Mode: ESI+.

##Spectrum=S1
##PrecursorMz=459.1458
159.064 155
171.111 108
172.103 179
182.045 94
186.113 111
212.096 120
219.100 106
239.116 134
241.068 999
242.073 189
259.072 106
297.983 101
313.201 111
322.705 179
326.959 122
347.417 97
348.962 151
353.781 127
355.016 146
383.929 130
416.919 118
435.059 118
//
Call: Tentative composition C18H28NaO12+. Another ion of the same compound would help confirm this. Much of the strong signal is not assigned to this ion. tR 3.0 min.

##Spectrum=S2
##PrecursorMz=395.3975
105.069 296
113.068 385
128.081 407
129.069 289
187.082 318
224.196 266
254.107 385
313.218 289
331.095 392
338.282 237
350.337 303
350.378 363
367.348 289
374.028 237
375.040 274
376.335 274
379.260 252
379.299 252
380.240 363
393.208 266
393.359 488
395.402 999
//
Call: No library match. No formula scored well. Mass differences fit C2H7N to 350.337. tR 7.3 min.

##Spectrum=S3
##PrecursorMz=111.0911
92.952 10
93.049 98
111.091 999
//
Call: The ion is C6H11N2+. A better scan would help confirm this. tR 9.9 min.

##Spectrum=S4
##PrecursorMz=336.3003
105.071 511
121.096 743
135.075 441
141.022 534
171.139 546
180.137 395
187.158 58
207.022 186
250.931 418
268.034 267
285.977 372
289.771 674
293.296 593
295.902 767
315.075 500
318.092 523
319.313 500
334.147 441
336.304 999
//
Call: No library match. No formula scored well. Mass differences fit HNCO to 293.296. Low-mass fragments fit 105.071 C8H9+. tR 5.3 min.

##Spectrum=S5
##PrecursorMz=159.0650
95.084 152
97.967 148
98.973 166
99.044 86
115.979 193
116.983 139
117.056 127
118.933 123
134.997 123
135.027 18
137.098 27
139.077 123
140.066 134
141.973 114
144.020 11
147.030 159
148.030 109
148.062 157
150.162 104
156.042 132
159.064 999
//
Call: Tentative composition C7H11O4+. A better scan would help confirm this. Much of the strong signal is not assigned to this ion. tR 3.0 min.

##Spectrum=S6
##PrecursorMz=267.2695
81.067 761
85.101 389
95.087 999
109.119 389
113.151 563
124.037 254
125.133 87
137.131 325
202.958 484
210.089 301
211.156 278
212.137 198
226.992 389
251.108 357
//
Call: Tentative composition C18H35O+. Much of the strong signal is not assigned to this ion. tR 7.7 min.

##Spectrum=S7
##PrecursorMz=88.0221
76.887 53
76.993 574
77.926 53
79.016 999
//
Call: Tentative composition C3H6NS+. Much of the strong signal is not assigned to this ion. tR 4.2 min.

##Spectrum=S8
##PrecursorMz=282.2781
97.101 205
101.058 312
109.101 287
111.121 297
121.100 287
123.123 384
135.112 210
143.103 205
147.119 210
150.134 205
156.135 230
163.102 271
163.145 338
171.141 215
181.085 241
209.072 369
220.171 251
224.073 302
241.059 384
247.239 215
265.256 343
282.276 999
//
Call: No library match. No formula scored well. Mass differences fit H2O + NH3 to 247.239. Low-mass fragments fit 109.101 C8H13+, 97.101 C7H13+. tR 7.4 min.

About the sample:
Mass spectrometer: maXis
Method: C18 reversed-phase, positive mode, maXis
Run type: blank
Title: Skin of the Hadza - C18-LC-MS/MS Positive Polarity
Keywords: food, honey, plants, environment
Accession: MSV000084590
